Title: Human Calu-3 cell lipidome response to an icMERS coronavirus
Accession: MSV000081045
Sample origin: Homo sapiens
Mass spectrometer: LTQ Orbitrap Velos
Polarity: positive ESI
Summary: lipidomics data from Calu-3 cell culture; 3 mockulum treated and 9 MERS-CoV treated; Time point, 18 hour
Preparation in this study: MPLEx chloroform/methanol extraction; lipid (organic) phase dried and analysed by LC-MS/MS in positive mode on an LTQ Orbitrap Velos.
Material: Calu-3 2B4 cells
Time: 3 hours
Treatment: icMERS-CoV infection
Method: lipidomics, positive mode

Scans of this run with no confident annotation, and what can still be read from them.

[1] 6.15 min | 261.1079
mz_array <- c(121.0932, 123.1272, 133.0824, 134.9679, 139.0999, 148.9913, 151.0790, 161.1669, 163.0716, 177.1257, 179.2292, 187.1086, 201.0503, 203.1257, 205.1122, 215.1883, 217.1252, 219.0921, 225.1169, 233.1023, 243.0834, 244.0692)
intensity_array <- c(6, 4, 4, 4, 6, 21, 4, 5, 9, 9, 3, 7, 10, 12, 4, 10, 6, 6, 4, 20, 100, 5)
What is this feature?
Composition C13H18NaO4+; not identified further. Another ion of the same compound would help confirm this. Much of the strong signal is not assigned to this ion.

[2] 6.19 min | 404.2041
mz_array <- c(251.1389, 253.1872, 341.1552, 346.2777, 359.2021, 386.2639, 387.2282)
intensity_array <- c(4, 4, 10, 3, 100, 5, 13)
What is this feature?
Composition C22H30NO6+; not identified further. A better scan would help confirm this. Much of the strong signal is not assigned to this ion.

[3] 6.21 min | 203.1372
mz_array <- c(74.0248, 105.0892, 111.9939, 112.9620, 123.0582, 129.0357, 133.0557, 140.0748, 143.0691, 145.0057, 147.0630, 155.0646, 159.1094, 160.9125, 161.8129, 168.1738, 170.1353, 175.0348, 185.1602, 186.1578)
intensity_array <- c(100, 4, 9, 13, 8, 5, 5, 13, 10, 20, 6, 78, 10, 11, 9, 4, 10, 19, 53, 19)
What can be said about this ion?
Tentative composition C9H19N2O3+. A better scan would help confirm this. Much of the strong signal is not assigned to this ion.

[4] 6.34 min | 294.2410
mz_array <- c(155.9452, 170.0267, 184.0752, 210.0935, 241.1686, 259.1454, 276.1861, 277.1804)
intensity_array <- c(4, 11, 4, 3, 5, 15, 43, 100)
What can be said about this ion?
Composition C18H32NO2+; not identified further. A better scan would help confirm this. Much of the strong signal is not assigned to this ion.

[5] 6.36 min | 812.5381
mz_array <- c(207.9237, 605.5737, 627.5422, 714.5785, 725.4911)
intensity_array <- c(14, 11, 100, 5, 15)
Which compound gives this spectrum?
Likely formula C44H78NO10P ([M+H]+, ion C44H79NO10P+). Likely class: Glycerophospholipids.

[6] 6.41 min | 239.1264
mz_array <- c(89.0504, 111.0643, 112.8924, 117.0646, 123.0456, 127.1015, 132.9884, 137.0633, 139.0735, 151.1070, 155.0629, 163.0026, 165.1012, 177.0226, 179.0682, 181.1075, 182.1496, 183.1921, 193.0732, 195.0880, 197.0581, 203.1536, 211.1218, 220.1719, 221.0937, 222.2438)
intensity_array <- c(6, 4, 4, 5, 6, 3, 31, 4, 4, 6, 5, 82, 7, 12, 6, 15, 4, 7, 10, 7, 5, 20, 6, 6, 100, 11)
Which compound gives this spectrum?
Tentative composition C13H19O4+. A better scan would help confirm this. Much of the strong signal is not assigned to this ion.

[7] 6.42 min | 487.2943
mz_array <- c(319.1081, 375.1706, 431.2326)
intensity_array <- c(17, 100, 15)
assignment <- c("C17H20O4P+", "C21H28O4P+", "C25H36O4P+")
What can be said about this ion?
[M+H]+ of C29H43O4P; best candidate, uncertain: CC(C)(C)c1cc2c(c(C(C)(C)C)c1)OP(=O)(O)Oc1c(cc(C(C)(C)C)cc1C(C)(C)C)C2. Likely class: Organic phosphoric acids and derivatives.
Chance of each structure for C29H43O4P [M+H]+: 0.53 CC(C)(C)c1cc2c(c(C(C)(C)C)c1)OP(=O)(O)Oc1c(cc(C(C)(C)C)cc1C(C)(C)C)C2; 0.04 CC(C)(C)c1ccc2c(C(C)(C)C)c1Cc1c(C(C)(C)C)ccc(c1C(C)(C)C)OP(=O)(O)O2; 0.04 COP1(=O)Oc2c(cc(C(C)(C)C)cc2C(C)(C)C)-c2cc(C(C)(C)C)cc(C(C)(C)C)c2O1; 0.04 CC(C)(C)c1cc2c(c(C(C)(C)C)c1)Cc1c(cc(C(C)(C)C)cc1C(C)(C)C)OP(=O)(O)O2; 0.35 none of these

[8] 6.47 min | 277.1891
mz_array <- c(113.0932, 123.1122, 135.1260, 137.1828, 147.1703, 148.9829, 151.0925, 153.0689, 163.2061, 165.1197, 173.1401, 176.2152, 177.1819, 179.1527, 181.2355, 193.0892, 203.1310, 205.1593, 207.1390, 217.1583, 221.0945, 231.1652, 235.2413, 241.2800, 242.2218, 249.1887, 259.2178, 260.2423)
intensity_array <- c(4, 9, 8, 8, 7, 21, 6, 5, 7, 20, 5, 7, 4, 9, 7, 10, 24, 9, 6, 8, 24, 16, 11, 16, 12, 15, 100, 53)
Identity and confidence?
Tentative composition C16H25N2O2+. A better scan would help confirm this. Much of the strong signal is not assigned to this ion.

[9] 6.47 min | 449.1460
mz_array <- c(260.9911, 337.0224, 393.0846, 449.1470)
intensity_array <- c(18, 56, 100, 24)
assignment <- c("C5H11O8P2+", "C11H15O8P2+", "C15H23O8P2+", "C19H31O8P2+ (precursor)")
Annotation?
Tentative composition C19H31O8P2+. A better scan would help confirm this.
Chance of each structure for C19H30O8P2 [M+H]+: 0.32 CC(C)(C)c1ccc(OP2(=O)OCC3(COP(=O)(O)OC3)CO2)c(C(C)(C)C)c1; 0.68 none of these

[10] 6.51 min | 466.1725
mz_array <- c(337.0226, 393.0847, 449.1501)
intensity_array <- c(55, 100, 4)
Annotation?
Tentative formulas, best first: C28H24N3O4+ (60% of fragment height). Top candidate: [M+H]+ of C28H23N3O4.

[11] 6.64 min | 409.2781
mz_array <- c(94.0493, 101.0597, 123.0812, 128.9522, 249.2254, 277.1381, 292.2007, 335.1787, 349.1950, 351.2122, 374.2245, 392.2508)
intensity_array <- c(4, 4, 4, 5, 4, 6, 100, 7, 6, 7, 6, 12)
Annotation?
Tentative formulas, best first: C21H37N4O4+ (39% of fragment height). Assuming C21H37N4O4+: fragments: 292.2007 C16H26N3O2+, 101.0597 C5H9O2+.

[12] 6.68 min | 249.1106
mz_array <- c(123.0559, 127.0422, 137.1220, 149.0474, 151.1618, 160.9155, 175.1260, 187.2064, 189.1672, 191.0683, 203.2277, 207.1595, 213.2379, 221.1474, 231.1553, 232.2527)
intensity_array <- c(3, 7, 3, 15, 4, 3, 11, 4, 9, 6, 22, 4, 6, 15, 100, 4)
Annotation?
Composition C14H17O4+; not identified further. A better scan would help confirm this. Much of the strong signal is not assigned to this ion.

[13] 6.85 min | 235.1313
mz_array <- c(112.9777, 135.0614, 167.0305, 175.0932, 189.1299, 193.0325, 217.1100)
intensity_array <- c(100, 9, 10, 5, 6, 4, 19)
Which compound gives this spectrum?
Composition C14H19O3+; not identified further. A better scan would help confirm this. Much of the strong signal is not assigned to this ion.

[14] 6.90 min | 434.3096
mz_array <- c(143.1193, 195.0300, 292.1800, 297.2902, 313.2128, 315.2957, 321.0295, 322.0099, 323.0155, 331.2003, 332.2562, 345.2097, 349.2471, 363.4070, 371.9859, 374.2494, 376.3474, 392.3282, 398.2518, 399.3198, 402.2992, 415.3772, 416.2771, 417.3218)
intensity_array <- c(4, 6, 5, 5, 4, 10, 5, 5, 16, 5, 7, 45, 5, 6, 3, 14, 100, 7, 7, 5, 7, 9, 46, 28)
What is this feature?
Tentative composition C23H40N5O3+. A better scan would help confirm this. Much of the strong signal is not assigned to this ion.

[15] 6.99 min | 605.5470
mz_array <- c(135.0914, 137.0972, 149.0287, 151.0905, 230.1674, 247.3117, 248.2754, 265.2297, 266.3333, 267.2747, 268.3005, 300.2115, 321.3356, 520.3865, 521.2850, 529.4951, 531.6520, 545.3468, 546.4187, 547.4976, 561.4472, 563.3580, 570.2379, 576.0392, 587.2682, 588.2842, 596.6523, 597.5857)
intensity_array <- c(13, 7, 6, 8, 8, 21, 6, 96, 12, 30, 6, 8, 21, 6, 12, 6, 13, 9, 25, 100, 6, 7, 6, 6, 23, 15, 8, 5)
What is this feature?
Composition C39H73O4+; not identified further. A better scan would help confirm this. Much of the strong signal is not assigned to this ion.

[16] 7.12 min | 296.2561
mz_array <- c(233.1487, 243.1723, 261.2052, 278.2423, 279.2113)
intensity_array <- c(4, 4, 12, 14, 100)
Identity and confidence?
Composition C18H34NO2+; not identified further. A better scan would help confirm this. Much of the strong signal is not assigned to this ion.

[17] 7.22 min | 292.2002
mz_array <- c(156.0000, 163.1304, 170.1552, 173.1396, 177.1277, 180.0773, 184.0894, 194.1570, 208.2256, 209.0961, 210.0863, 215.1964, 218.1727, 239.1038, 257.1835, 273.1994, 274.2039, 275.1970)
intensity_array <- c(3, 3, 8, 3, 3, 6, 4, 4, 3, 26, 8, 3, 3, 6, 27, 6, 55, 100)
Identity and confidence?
Tentative composition C16H26N3O2+. A better scan would help confirm this. Much of the strong signal is not assigned to this ion.

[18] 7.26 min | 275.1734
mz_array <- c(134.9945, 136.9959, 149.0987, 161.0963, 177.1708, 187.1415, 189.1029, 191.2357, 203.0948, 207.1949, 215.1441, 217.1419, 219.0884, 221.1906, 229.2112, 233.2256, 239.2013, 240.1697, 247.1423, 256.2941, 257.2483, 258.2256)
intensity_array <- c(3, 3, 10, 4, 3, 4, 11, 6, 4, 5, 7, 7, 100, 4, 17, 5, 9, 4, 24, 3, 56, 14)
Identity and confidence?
Tentative composition C16H23N2O2+. A better scan would help confirm this. Much of the strong signal is not assigned to this ion.

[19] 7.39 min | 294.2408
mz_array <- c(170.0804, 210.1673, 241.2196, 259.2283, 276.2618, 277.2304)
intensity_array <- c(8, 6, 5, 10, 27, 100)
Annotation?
Tentative composition C18H32NO2+. A better scan would help confirm this. Much of the strong signal is not assigned to this ion.
